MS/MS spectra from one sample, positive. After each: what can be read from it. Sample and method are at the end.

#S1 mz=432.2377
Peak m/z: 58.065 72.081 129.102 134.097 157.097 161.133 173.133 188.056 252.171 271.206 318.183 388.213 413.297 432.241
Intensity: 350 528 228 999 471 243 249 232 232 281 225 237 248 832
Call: Ion formula probably C24H34NO6+. A better scan would help confirm this. Elutes at 5.0 min.
Assigned peaks: 432.241 = precursor; 388.213 = C22H30NO5+ (C2H4O lost); 318.183 = C19H26O4+•; 271.206 = C19H27O+; 188.056 = C7H10NO5+; 173.133 = C13H17+; 161.133 = C12H17+; 134.097 = C9H12N+; 72.081 = C4H10N+; 58.065 = C3H8N+

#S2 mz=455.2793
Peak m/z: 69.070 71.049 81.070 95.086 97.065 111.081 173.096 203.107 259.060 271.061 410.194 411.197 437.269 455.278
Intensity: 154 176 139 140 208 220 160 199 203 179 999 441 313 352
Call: Ion formula probably C28H39O5+. Elutes at 4.7 min.
Assigned peaks: 455.278 = precursor; 437.269 = C28H37O4+ (H2O lost); 271.061 = C15H11O5+; 259.060 = C14H11O5+; 203.107 = C13H15O2+; 173.096 = C12H13O+; 111.081 = C7H11O+; 97.065 = C6H9O+; 95.086 = C7H11+; 81.070 = C6H9+; 71.049 = C4H7O+; 69.070 = C5H9+

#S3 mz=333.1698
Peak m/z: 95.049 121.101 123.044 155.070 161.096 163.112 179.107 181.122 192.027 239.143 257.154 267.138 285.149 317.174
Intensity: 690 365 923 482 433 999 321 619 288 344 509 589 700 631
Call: Ion formula probably C19H25O5+. Elutes at 4.9 min.
Assigned peaks: 285.149 = C18H21O3+ (CH4O2 lost); 267.138 = C18H19O2+ (CH6O3 lost); 257.154 = C17H21O2+ (C2H4O3 lost); 239.143 = C17H19O+ (C2H6O4 lost); 181.122 = C11H17O2+; 179.107 = C11H15O2+; 163.112 = C11H15O+; 161.096 = C11H13O+; 155.070 = C8H11O3+; 123.044 = C7H7O2+; 95.049 = C6H7O+

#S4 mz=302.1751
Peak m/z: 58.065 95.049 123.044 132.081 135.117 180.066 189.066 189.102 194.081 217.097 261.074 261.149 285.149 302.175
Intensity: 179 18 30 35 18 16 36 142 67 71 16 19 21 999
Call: Ion formula probably C18H24NO3+. Elutes at 4.8 min.
Candidates for C18H24NO3 [M]+, with the chance of each: 0.18 COc1ccc2c3c1OC1CC(O)C=CC31CC[N+](C)(C)C2; 0.06 COc1ccc2c3c1OC1C(O)CC=CC31CC[N+](C)(C)C2; 0.76 other
Assigned peaks: 302.175 = precursor; 285.149 = C18H21O3+ (NH3 lost); 261.149 = C16H21O3+ (C2H3N lost); 194.081 = C10H12NO3+; 180.066 = C9H10NO3+; 135.117 = C10H15+; 132.081 = C9H10N+; 123.044 = C7H7O2+; 95.049 = C6H7O+; 58.065 = C3H8N+

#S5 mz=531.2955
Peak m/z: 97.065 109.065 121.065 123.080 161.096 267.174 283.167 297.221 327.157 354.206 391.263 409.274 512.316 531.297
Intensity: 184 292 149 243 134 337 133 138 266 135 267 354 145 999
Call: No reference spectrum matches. Tentative formulas, best first: C31H39N4O4+ (score 0.08, explains 89%). Low-mass fragments fit 123.080 C8H11O+, 121.065 C8H9O+, 109.065 C7H9O+, 97.065 C6H9O+. Elutes at 5.0 min.

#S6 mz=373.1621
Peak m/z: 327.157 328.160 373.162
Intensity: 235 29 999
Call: Ion formula probably C19H26NaO6+. Elutes at 4.8 min.
Assigned peaks: 373.162 = precursor; 327.157 = C18H24NaO4+ (CH2O2 lost)

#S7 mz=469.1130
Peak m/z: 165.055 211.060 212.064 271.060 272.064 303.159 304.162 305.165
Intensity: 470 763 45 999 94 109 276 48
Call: C24H21O10+; most likely C24H20O10 as [M+H]+. No structure assigned. A better scan would help confirm this. Elutes at 4.8 min.
Assigned peaks: 271.060 = C15H11O5+; 211.060 = C10H11O5+; 165.055 = C9H9O3+

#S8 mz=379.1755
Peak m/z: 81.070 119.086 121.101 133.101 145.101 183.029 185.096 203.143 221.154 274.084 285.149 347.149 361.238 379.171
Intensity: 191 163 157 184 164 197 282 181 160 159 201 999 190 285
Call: Ion formula probably C20H27O7+. Elutes at 5.0 min.
Assigned peaks: 347.149 = C19H23O6+ (CH4O lost); 285.149 = C18H21O3+ (C2H6O4 lost); 274.084 = C15H14O5+•; 221.154 = C14H21O2+; 203.143 = C14H19O+; 185.096 = C13H13O+; 183.029 = C8H7O5+; 145.101 = C11H13+; 119.086 = C9H11+; 81.070 = C6H9+

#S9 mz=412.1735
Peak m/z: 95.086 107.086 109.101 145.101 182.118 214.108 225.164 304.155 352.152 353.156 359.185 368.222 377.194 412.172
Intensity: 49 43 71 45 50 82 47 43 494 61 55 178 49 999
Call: C21H27NNaO6+; most likely C21H27NO6 as [M+Na]+. No structure assigned. This ion alone may not settle the call. Elutes at 4.9 min.
Assigned peaks: 412.172 = precursor; 359.185 = C21H27O5+ (NNaO lost); 352.152 = C19H23NNaO4+ (C2H4O2 lost); 304.155 = C17H22NO4+; 225.164 = C17H21+; 214.108 = C10H16NO4+; 182.118 = C10H16NO2+; 145.101 = C11H13+; 109.101 = C8H13+; 107.086 = C8H11+; 95.086 = C7H11+

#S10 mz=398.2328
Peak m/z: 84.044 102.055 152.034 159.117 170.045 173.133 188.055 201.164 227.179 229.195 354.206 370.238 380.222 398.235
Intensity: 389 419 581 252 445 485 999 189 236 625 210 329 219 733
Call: C24H32NO4+; most likely C24H31NO4 as [M+H]+. No structure assigned. Likely class: Pyrrolines. Elutes at 4.9 min.
Candidates for C24H31NO4 [M+H]+, with the chance of each: 0.15 Altercrasin E, CC=CC1C=C2C=CC3CC(C)CCC3C2(C)C(=O)C12C(=O)NC(C(C)O)C2=O; 0.10 CC=CC=CC1C=CC2CC(C)C=CC2C1(C)C(O)=C1C(=O)NC(C(C)O)C1=O (in silico); 0.75 other
Assigned peaks: 398.235 = precursor; 380.222 = C24H30NO3+ (H2O lost); 370.238 = C23H32NO3+ (CO lost); 354.206 = C22H28NO3+ (C2H4O lost); 229.195 = C17H25+; 227.179 = C17H23+; 201.164 = C15H21+; 173.133 = C13H17+; 170.045 = C7H8NO4+; 159.117 = C12H15+; 152.034 = C7H6NO3+; 102.055 = C4H8NO2+; 84.044 = C4H6NO+

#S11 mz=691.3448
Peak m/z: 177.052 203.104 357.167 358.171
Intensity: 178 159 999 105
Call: Ion formula probably C38H52NaO10+. This ion alone may not settle the call. Elutes at 4.8 min.
Assigned peaks: 357.167 = C19H26NaO5+; 203.104 = C11H16NaO2+; 177.052 = C8H10NaO3+

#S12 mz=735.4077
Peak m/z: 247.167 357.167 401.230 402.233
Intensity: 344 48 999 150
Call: C41H60NaO10+; most likely C41H60O10 as [M+Na]+. No structure assigned. This ion alone may not settle the call. Elutes at 4.8 min.
Assigned peaks: 401.230 = C22H34NaO5+; 357.167 = C19H26NaO5+; 247.167 = C14H24NaO2+

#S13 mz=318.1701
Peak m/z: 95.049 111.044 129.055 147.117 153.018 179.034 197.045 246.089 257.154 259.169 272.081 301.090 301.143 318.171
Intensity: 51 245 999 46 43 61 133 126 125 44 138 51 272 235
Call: C18H24NO4+; most likely C18H20O4 as [M+NH4]+. No structure assigned. Elutes at 5.0 min.
Assigned peaks: 318.171 = precursor; 301.143 = C18H21O4+ (NH3 lost); 259.169 = C17H23O2+ (CHNO2 lost); 257.154 = C17H21O2+ (CH3NO2 lost); 246.089 = C14H14O4+•; 179.034 = C9H7O4+; 153.018 = C7H5O4+; 129.055 = C6H9O3+; 111.044 = C6H7O2+; 95.049 = C6H7O+

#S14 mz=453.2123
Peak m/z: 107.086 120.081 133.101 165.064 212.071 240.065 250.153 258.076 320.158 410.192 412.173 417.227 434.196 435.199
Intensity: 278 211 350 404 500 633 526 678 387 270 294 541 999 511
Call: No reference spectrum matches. No confident formula. Low-mass fragments fit 120.081 C8H10N+, 107.086 C8H11+. Elutes at 4.9 min.

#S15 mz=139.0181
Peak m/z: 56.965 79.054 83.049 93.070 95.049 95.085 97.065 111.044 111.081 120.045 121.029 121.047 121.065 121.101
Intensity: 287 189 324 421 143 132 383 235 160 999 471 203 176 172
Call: Probably not a sample metabolite as such: calcium adduct ion, CaC4H7N2O+. A better scan would help confirm this. Elutes at 5.0 min.

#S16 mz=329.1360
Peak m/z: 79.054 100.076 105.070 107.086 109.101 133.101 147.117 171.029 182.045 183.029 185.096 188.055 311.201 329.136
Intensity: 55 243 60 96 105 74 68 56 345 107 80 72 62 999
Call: Ion formula probably C17H22NaO5+. This ion alone may not settle the call. Elutes at 4.9 min.
Assigned peaks: 329.136 = precursor; 185.096 = C13H13O+; 183.029 = C8H7O5+; 171.029 = C7H7O5+; 109.101 = C8H13+; 107.086 = C8H11+; 105.070 = C8H9+; 79.054 = C6H7+

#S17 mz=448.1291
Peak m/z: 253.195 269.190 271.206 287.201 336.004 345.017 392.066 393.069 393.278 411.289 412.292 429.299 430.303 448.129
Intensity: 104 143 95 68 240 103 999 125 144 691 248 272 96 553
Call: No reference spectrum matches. No confident formula. Neutral losses: C4H8 to 392.066. Elutes at 4.8 min.

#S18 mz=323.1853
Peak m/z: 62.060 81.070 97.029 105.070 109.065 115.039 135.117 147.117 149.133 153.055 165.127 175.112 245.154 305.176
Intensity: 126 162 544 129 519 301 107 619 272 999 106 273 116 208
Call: Ion formula C18H27O5+; adduct and structure open. A better scan would help confirm this. Elutes at 5.0 min.
Assigned peaks: 305.176 = C18H25O4+ (H2O lost); 245.154 = C16H21O2+ (C2H6O3 lost); 175.112 = C12H15O+; 165.127 = C11H17O+; 153.055 = C8H9O3+; 149.133 = C11H17+; 135.117 = C10H15+; 115.039 = C5H7O3+; 109.065 = C7H9O+; 105.070 = C8H9+; 97.029 = C5H5O2+; 81.070 = C6H9+

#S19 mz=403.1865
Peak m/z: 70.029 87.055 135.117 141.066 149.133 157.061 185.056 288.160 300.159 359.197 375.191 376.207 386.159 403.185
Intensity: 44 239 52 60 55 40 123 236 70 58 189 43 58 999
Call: C21H27N2O6+; most likely C21H26N2O6 as [M+H]+. No structure assigned. Elutes at 4.9 min.
Assigned peaks: 403.185 = precursor; 386.159 = C21H24NO6+ (NH3 lost); 375.191 = C20H27N2O5+ (CO lost); 359.197 = C20H27N2O4+ (CO2 lost); 300.159 = C18H22NO3+; 288.160 = C17H22NO3+; 185.056 = C7H9N2O4+; 157.061 = C6H9N2O3+; 149.133 = C11H17+; 141.066 = C6H9N2O2+; 135.117 = C10H15+; 87.055 = C3H7N2O+; 70.029 = C3H4NO+

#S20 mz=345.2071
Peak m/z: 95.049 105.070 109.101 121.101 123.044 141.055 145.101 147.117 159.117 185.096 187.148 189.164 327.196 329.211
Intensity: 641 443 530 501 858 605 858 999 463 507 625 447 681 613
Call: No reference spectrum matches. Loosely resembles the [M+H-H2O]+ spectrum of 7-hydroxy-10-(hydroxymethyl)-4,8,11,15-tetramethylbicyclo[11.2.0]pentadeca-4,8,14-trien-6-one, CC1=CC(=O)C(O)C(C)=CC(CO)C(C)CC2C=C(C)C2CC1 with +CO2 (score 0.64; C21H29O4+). Tentative formulas, best first: C21H29O4+ (score 0.81, explains 92%). Assuming C21H29O4+: fragment formulas: 327.196 C21H27O3+, 189.164 C14H21+, 187.148 C14H19+, 185.096 C13H13O+, 159.117 C12H15+, 145.101 C11H13+, 141.055 C7H9O3+, 123.044 C7H7O2+, 109.101 C8H13+, 105.070 C8H9+, 95.049 C6H7O+. Neutral losses: H2O to 327.196. Elutes at 4.9 min.

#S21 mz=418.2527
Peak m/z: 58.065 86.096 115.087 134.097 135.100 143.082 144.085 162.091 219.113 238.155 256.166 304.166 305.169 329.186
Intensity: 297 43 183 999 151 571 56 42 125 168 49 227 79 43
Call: C22H33N4O4+; most likely C22H32N4O4 as [M+H]+. No structure assigned. What was isolated is the M+1 isotope of that ion. Elutes at 4.8 min.

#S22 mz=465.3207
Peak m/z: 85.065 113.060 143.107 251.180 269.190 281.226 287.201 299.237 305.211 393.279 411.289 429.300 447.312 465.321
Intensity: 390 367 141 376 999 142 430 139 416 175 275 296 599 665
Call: C27H45O6+; most likely C27H44O6 as [M+H]+. No structure assigned. Elutes at 5.0 min.
Assigned peaks: 465.321 = precursor; 447.312 = C27H43O5+ (H2O lost); 429.300 = C27H41O4+ (2 H2O lost); 411.289 = C27H39O3+ (3 H2O lost); 393.279 = C27H37O2+ (H8O4 lost); 305.211 = C19H29O3+; 299.237 = C21H31O+; 287.201 = C19H27O2+; 251.180 = C19H23+; 143.107 = C8H15O2+; 113.060 = C6H9O2+; 85.065 = C5H9O+

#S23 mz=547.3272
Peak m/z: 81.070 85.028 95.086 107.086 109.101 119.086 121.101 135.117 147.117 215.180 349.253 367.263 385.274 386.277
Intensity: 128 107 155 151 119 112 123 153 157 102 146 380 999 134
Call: C31H47O8+; most likely C31H46O8 as [M+H]+. No structure assigned. Elutes at 4.9 min.
Assigned peaks: 385.274 = C25H37O3+; 367.263 = C25H35O2+; 349.253 = C25H33O+; 215.180 = C16H23+; 135.117 = C10H15+; 119.086 = C9H11+; 109.101 = C8H13+; 107.086 = C8H11+; 95.086 = C7H11+; 85.028 = C4H5O2+; 81.070 = C6H9+

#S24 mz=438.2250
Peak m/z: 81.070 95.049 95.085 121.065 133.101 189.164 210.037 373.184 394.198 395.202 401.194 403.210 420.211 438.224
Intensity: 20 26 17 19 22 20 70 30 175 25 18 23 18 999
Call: C24H33NNaO5+; most likely C24H33NO5 as [M+Na]+. No structure assigned. Elutes at 4.9 min.
Assigned peaks: 438.224 = precursor; 394.198 = C22H29NNaO4+ (C2H4O lost); 210.037 = C7H9NNaO5+; 189.164 = C14H21+; 121.065 = C8H9O+; 95.085 = C7H11+; 95.049 = C6H7O+; 81.070 = C6H9+

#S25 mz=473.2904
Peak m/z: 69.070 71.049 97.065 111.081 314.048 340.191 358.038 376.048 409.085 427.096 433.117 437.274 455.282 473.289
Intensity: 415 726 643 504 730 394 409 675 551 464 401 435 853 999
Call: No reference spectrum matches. No confident formula. Low-mass fragments fit 111.081 C7H11O+, 97.065 C6H9O+, 71.049 C4H7O+, 69.070 C5H9+. Elutes at 4.7 min.

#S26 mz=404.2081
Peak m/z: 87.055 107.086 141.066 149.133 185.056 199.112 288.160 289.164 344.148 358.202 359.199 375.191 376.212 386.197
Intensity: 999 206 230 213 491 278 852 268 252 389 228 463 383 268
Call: C22H30NO6+; most likely C22H29NO6 as [M+H]+. No structure assigned. A better scan would help confirm this. Elutes at 4.9 min.
Assigned peaks: 386.197 = C22H28NO5+ (H2O lost); 376.212 = C21H30NO5+ (CO lost); 358.202 = C21H28NO4+ (CH2O2 lost); 344.148 = C19H22NO5+ (C3H8O lost); 288.160 = C17H22NO3+; 199.112 = C14H15O+; 149.133 = C11H17+; 107.086 = C8H11+

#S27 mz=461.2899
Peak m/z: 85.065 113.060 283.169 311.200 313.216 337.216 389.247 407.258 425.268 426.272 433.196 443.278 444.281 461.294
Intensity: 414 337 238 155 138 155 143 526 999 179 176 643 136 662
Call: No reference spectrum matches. No confident formula. Neutral losses: 2 H2O to 425.268, 3 H2O to 407.258. Low-mass fragments fit 113.060 C6H9O2+, 85.065 C5H9O+. Elutes at 4.9 min.

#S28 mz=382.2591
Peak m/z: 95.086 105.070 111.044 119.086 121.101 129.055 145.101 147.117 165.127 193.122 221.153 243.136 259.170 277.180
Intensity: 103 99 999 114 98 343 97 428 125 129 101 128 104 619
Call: C21H36NO5+; most likely C21H32O5 as [M+NH4]+. No structure assigned. Elutes at 4.8 min.
Assigned peaks: 277.180 = C17H25O3+; 221.153 = C14H21O2+; 193.122 = C12H17O2+; 165.127 = C11H17O+; 145.101 = C11H13+; 129.055 = C6H9O3+; 119.086 = C9H11+; 111.044 = C6H7O2+; 105.070 = C8H9+; 95.086 = C7H11+

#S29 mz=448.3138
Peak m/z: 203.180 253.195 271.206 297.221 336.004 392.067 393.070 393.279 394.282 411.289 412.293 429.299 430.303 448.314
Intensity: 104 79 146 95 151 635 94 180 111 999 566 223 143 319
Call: Ion formula probably C27H43O5+. What was isolated is the M+1 isotope of that ion. Elutes at 4.8 min.

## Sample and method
Organism: Alternaria
Instrument: Q Exactive
This injection: material: fungal culture extract; method: C18 reverse phase, positive ESI, Q Exactive; extract: ethyl acetate; time: 3 weeks
Title: Chemical and Genetic Fungal Diversity
